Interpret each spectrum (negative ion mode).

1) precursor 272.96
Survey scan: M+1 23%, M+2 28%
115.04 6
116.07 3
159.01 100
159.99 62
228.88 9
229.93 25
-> Reads as inorganic or metal-containing ion. This scan alone may not settle the call. Estimated probability 0.78. tR 304 s. CE 35.

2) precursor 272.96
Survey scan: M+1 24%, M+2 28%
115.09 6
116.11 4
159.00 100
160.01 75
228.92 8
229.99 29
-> Reads as inorganic or metal-containing ion. This scan alone may not settle the call. Estimated probability 0.78. tR 306 s. CE 35.

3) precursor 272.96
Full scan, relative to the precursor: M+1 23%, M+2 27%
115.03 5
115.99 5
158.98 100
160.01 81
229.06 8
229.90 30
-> Reads as inorganic or metal-containing ion. This scan alone may not settle the call. Estimated probability 0.78. tR 301 s. CE 35.

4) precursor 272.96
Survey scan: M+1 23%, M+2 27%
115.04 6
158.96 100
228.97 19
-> Reads as inorganic or metal-containing ion. Estimated probability 0.65. tR 300 s. CE 35.

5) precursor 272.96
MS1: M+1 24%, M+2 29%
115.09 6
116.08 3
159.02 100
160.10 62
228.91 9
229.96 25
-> Reads as inorganic or metal-containing ion. This scan alone may not settle the call. Estimated probability 0.78. tR 299 s. CE 35.

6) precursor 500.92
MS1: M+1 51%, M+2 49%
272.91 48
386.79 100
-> Reads as inorganic or metal-containing ion. This scan alone may not settle the call. Estimated probability 0.78. tR 305 s. CE 35.

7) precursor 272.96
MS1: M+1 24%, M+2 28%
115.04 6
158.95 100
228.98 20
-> Reads as inorganic or metal-containing ion. Estimated probability 0.65. tR 306 s. CE 35.

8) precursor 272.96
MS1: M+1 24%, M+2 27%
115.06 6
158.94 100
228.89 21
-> Reads as inorganic or metal-containing ion. Estimated probability 0.80. tR 301 s. CE 35.

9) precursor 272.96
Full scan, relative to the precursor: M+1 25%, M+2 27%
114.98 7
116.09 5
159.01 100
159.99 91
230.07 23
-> Reads as inorganic or metal-containing ion. This scan alone may not settle the call. Estimated probability 0.78. tR 305 s. CE 35.

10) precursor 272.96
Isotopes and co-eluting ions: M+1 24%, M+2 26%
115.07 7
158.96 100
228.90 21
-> Reads as inorganic or metal-containing ion. Estimated probability 0.65. tR 307 s. CE 35.

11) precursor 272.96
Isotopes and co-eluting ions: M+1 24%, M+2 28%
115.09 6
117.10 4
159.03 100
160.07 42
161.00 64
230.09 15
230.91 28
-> Reads as inorganic or metal-containing ion. This scan alone may not settle the call. Estimated probability 0.78. tR 307 s. CE 35.

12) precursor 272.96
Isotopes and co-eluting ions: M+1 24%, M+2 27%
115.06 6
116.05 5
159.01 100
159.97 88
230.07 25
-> Reads as inorganic or metal-containing ion. This scan alone may not settle the call. Estimated probability 0.78. tR 302 s. CE 35.

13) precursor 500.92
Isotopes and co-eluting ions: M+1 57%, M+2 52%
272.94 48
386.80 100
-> Reads as inorganic or metal-containing ion. Estimated probability 0.65. tR 303 s. CE 35.

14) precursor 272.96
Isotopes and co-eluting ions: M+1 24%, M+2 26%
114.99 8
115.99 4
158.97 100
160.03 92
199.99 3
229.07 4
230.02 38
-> Reads as inorganic or metal-containing ion. This scan alone may not settle the call. Estimated probability 0.78. tR 308 s. CE 35.

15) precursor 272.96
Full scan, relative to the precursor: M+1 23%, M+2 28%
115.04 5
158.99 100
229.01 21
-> Reads as inorganic or metal-containing ion. This scan alone may not settle the call. Estimated probability 0.78. tR 303 s. CE 35.

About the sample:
Listed for the study as a whole: Jatropha curcas, blank sample
Instrument: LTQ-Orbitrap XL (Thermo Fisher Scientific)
This injection: isolate: KDRI2022_SE15_JC0001; dev stage: stage 1 (female flower-buds); tissue: fruit
Dataset: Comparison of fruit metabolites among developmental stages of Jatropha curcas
